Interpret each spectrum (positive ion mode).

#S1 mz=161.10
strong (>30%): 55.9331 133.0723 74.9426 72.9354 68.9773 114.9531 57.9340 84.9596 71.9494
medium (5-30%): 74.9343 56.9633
Likely inorganic or metal-containing ion. This scan alone may not settle the call. (p = 0.78). Eluted at 6.1 min.

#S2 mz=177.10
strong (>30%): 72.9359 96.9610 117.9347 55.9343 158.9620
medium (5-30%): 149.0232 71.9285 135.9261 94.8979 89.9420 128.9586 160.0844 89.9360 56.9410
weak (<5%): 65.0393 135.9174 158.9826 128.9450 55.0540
Likely inorganic or metal-containing ion. (p = 0.80). Eluted at 6.1 min.

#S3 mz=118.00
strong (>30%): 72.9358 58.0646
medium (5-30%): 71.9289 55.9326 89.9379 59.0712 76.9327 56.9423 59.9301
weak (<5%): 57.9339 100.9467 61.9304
Likely inorganic or metal-containing ion. (p = 0.80). Eluted at 6.1 min.

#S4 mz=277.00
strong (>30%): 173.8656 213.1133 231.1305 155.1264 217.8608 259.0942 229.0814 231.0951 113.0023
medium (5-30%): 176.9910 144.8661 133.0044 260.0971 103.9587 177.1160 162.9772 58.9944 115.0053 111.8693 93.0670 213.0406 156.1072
Likely inorganic or metal-containing ion. This scan alone may not settle the call. (p = 0.78). Eluted at 6.1 min.

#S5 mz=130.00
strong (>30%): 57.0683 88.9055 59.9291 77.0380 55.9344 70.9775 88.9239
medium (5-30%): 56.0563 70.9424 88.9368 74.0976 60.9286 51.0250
Likely inorganic or metal-containing ion. (p = 0.80). Eluted at 6.1 min.

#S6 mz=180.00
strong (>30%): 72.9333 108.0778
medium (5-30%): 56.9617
Likely inorganic or metal-containing ion. This scan alone may not settle the call. (p = 0.78). Eluted at 6.1 min.

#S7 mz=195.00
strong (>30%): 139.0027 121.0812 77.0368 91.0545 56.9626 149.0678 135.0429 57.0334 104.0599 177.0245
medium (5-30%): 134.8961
Not annotated. The spectrum may be mixed. Eluted at 6.1 min.

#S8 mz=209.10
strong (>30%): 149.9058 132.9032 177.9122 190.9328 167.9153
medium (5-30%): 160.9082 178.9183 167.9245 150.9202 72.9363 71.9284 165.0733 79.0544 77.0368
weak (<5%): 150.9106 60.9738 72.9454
Likely inorganic or metal-containing ion. (p = 0.80). Eluted at 6.1 min.

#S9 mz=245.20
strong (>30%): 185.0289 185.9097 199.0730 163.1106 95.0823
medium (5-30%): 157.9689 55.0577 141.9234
Likely inorganic or metal-containing ion. This scan alone may not settle the call. (p = 0.78). Eluted at 6.1 min.

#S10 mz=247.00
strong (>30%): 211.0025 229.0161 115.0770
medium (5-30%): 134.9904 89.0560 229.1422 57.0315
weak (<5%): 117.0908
Likely inorganic or metal-containing ion. This scan alone may not settle the call. (p = 0.78) The spectrum may be mixed. Eluted at 6.1 min.

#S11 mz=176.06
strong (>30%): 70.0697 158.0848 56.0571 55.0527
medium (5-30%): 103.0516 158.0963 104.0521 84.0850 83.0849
Likely inorganic or metal-containing ion. This scan alone may not settle the call. (p = 0.78). Eluted at 6.1 min.

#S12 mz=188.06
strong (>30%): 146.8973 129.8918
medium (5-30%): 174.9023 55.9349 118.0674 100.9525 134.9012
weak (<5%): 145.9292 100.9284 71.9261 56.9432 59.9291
Likely inorganic or metal-containing ion. (p = 0.80). Eluted at 6.1 min.

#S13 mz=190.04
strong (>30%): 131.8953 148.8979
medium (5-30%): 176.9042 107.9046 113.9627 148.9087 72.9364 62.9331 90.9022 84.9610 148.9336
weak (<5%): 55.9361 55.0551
Likely inorganic or metal-containing ion. (p = 0.80). Eluted at 6.1 min.

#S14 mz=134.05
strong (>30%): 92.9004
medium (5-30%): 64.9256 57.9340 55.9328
Likely inorganic or metal-containing ion. (p = 0.80). Eluted at 6.1 min.

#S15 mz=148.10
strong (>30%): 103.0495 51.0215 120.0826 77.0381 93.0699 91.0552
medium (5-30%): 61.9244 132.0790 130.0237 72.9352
No annotation. Eluted at 6.1 min.

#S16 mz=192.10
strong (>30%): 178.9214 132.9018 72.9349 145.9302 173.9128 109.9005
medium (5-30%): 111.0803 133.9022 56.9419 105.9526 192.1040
Likely inorganic or metal-containing ion. This scan alone may not settle the call. (p = 0.78) The spectrum may be mixed. Eluted at 6.1 min.

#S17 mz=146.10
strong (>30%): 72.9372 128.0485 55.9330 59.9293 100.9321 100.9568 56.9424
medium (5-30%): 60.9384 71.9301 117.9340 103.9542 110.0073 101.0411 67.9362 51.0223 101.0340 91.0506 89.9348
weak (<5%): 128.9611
Likely inorganic or metal-containing ion. This scan alone may not settle the call. (p = 0.78). Eluted at 6.1 min.

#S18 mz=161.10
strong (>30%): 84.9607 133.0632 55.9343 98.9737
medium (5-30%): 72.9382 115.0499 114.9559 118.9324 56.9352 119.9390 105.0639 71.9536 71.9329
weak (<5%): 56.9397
Likely inorganic or metal-containing ion. This scan alone may not settle the call. (p = 0.78). Eluted at 6.1 min.

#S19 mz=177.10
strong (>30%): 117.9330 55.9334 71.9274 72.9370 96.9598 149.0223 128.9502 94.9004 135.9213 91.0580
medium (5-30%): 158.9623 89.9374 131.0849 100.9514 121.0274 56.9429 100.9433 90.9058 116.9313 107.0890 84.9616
Likely inorganic or metal-containing ion. (p = 0.80). Eluted at 6.1 min.

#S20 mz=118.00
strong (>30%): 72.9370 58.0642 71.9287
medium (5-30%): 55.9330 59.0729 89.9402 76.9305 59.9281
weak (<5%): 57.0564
Likely inorganic or metal-containing ion. (p = 0.80). Eluted at 6.1 min.

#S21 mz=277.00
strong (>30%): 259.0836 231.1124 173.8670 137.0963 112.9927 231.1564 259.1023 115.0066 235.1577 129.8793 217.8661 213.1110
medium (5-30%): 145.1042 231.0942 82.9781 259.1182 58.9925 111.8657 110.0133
Likely inorganic or metal-containing ion. This scan alone may not settle the call. (p = 0.78). Eluted at 6.1 min.

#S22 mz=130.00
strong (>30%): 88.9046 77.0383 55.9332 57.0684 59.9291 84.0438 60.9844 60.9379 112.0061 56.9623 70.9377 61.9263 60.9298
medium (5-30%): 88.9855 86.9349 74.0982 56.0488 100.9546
Likely inorganic or metal-containing ion. (p = 0.80). Eluted at 6.1 min.

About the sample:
Species: Mus musculus
Instrument: ABI Sciex 5600 TripleTOF
Sample metadata: material: serum; genotype: wild type; treatment: PCB126; chromatography: Reversed phase; ACQUITY UPLC BEH C18 (100 x 2.1mm,1.7um)
Project: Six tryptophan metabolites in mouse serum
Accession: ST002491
